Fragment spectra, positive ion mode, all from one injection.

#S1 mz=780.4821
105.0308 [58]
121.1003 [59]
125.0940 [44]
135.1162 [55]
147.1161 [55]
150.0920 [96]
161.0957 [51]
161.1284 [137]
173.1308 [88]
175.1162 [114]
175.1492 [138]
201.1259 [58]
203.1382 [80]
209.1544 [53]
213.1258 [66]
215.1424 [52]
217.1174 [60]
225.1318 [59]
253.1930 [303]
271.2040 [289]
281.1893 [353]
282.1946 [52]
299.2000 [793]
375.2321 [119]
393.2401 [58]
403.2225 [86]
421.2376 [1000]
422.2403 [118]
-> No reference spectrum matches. No formula scored well. Fragments with one fitting formula: 147.1161 C11H15+, 135.1162 C10H15+. RT 8.3 min.

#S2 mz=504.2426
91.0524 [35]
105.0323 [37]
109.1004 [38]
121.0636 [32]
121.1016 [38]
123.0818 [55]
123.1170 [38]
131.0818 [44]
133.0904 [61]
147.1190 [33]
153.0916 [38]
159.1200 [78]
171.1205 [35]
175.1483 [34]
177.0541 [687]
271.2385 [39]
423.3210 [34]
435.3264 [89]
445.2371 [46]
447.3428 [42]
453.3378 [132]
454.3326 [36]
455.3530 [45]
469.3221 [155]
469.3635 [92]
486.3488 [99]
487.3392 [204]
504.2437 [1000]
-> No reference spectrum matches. No formula scored well. Fragments with one fitting formula: 123.1170 C9H15+, 109.1004 C8H13+. RT 8.3 min.

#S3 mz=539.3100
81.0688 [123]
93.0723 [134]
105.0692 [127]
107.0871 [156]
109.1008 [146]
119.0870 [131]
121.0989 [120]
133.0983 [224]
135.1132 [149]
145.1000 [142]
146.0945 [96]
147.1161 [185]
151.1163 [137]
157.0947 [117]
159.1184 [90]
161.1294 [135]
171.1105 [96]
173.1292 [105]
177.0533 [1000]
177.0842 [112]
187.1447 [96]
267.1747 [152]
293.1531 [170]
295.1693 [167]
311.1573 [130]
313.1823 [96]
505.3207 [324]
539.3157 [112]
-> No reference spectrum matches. No formula scored well. Losses from the precursor: H2S to 505.3207. Fragments with one fitting formula: 147.1161 C11H15+, 145.1000 C11H13+, 109.1008 C8H13+, 105.0692 C8H9+, 81.0688 C6H9+. RT 8.3 min.

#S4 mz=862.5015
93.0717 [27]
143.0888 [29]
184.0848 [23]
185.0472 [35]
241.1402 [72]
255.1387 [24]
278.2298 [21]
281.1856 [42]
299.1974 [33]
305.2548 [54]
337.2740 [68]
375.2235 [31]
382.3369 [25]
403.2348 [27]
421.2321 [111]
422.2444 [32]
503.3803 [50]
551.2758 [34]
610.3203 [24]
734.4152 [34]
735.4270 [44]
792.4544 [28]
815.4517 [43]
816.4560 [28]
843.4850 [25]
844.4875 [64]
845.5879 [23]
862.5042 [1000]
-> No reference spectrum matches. No formula scored well. Losses from the precursor: H2O to 844.4875, C2H6O to 816.4560. RT 8.2 min.

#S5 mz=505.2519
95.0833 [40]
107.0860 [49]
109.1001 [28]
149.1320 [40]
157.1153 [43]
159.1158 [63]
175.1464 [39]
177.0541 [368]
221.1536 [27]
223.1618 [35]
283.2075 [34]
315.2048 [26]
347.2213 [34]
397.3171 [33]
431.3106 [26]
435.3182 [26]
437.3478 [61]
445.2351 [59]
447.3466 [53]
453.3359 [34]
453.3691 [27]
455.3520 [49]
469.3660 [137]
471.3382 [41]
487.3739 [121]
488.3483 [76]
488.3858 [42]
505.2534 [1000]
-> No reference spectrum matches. No formula scored well. Fragments with one fitting formula: 159.1158 C12H15+, 109.1001 C8H13+. RT 8.3 min.

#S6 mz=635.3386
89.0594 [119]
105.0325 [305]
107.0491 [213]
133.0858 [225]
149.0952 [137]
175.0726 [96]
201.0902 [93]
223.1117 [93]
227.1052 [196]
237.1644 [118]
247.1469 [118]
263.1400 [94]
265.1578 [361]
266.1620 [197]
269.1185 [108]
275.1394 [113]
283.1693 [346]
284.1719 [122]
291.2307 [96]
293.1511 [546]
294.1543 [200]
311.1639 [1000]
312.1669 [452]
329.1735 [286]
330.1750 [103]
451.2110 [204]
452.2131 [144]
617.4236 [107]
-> Best ion formula, uncertain: C34H51O11+. Estimated probability 0.79. RT 8.2 min.
Candidates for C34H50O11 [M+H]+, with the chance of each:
  Ajugatakasin B, CCC(C)C(=O)OC(CC1(C)C(C)CC(OC(C)=O)C2(COC(C)=O)C1C(OC(=O)C(C)CC)CCC21CO1)C1=CC(=O)OC1: 15%
  CCC(C)C(=O)OC(CC1(C)C(C)CC(OC(C)=O)C23COC2(COC(C)=O)CCC(OC(=O)C(C)CC)C13)C1=CC(=O)OC1: 9%
  none of these: 76%
Assigned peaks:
  m/z 89.0594 C4H9O2+
  m/z 105.0325 C7H5O+
  m/z 107.0491 C7H7O+
  m/z 149.0952 C10H13O+
  m/z 201.0902 C13H13O2+
  m/z 223.1117 C16H15O+
  m/z 227.1052 C15H15O2+
  m/z 247.1469 C19H19+
  m/z 263.1400 C19H19O+
  m/z 265.1578 C19H21O+
  m/z 283.1693 C19H23O2+
  m/z 291.2307 C19H31O2+
  m/z 293.1511 C20H21O2+
  m/z 311.1639 C20H23O3+
  m/z 329.1735 C20H25O4+

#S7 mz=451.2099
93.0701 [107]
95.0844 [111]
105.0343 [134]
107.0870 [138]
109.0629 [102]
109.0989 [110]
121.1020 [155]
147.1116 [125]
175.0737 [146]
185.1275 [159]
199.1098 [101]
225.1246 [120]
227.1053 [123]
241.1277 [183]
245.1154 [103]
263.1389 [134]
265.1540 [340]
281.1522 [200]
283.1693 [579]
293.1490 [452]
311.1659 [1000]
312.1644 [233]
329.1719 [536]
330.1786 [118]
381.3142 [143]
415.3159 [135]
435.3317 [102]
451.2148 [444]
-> Best ion formula, uncertain: C27H31O6+. RT 8.4 min.

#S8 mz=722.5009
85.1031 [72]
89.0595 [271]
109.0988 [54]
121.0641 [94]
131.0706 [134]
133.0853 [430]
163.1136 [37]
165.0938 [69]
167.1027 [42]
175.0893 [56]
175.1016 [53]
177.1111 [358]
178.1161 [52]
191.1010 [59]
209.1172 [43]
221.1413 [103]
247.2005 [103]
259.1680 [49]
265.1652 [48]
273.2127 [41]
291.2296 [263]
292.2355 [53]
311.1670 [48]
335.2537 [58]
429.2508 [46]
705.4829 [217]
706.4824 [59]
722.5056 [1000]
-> Tentatively CCCCCCCCCc1ccc(OCCOCCOCCOCCOCCOCCOCCOCCOCCOCCOCCO)cc1 or a related isomer (C37H68O12, [M+NH4]+). Estimated probability 0.51. RT 8.3 min.
Candidates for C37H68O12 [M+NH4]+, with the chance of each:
  CCCCCCCCCc1ccc(OCCOCCOCCOCCOCCOCCOCCOCCOCCOCCOCCO)cc1: 26%
  CCCCCCC(C)(C)c1ccc(OCCOCCOCCOCCOCCOCCOCCOCCOCCOCCOCCO)cc1: 14%
  CCC(C)CCC(CC)c1ccc(OCCOCCOCCOCCOCCOCCOCCOCCOCCOCCOCCO)cc1: 3%
  none of these: 57%
Assigned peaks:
  m/z 89.0595 C4H9O2+
  m/z 121.0641 C8H9O+
  m/z 177.1111 C8H17O4+
  m/z 209.1172 C12H17O3+
  m/z 259.1680 C17H23O2+
  m/z 265.1652 C15H23NO3+•
  m/z 291.2296 C19H31O2+
  m/z 311.1670 C13H27O8+
  m/z 722.5056 precursor

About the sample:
Organism or sample type: Euphorbia lathyris
Acquired on: Maxis II q-TOF
Preparation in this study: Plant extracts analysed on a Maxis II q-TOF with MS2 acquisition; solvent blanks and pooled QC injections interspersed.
Title: Various plant parts
Keywords: Euphorbia, LC-MS
